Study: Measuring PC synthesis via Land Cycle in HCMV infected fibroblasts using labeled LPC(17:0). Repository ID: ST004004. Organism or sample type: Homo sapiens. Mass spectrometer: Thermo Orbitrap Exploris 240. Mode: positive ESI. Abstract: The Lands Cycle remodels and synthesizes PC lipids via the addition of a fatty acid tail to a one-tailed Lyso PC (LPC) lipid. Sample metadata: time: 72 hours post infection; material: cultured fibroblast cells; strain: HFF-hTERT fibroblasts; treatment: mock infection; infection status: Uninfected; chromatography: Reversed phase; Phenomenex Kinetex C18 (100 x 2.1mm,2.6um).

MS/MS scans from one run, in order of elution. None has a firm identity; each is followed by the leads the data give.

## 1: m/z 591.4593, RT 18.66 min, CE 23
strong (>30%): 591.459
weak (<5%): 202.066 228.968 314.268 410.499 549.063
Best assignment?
Ion formula probably C34H64NaO6+. This scan alone may not settle the call.

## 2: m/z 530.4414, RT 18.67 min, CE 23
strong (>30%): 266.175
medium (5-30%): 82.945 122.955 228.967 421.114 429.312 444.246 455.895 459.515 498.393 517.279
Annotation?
The ion is C30H60NO6+. This scan alone may not settle the call. Some main peaks are unassigned, so the spectrum may be mixed.

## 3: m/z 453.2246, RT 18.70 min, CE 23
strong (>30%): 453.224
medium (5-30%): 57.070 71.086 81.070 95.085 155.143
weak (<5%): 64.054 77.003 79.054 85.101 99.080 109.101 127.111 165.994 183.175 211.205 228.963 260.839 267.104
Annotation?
Ion formula probably C25H34NaO6+. Another ion of the same compound would help confirm this. Confidence 0.65. The spectrum may be mixed.
Peak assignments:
m/z 57.070 C4H9+
m/z 71.086 C5H11+
m/z 79.054 C6H7+
m/z 81.070 C6H9+
m/z 85.101 C6H13+
m/z 95.085 C7H11+
m/z 99.080 C6H11O+
m/z 109.101 C8H13+
m/z 127.111 C8H15O+
m/z 155.143 C10H19O+
m/z 183.175 C12H23O+
m/z 211.205 C14H27O+
m/z 453.224 precursor

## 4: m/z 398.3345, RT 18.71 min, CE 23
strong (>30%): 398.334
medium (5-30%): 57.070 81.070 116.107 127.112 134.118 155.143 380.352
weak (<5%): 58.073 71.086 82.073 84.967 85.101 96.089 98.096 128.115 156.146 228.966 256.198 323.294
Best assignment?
The ion is C24H45O4+. The selected precursor is its M+1 isotope peak.

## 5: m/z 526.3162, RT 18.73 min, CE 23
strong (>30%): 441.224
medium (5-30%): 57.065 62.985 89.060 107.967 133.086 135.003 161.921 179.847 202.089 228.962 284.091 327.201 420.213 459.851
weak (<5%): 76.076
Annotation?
Not annotated.

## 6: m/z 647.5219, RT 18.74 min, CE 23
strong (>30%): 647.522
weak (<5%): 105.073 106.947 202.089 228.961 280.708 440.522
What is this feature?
The ion is C38H72NaO6+. Another ion of the same compound would help confirm this.

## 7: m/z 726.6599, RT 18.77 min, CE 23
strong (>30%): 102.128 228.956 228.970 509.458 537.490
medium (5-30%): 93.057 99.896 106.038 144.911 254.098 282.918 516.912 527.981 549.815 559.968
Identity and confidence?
The ion is C44H88NO6+.

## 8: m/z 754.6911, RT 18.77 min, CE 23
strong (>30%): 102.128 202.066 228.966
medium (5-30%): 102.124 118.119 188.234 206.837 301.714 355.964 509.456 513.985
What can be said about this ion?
The ion is C46H92NO6+.
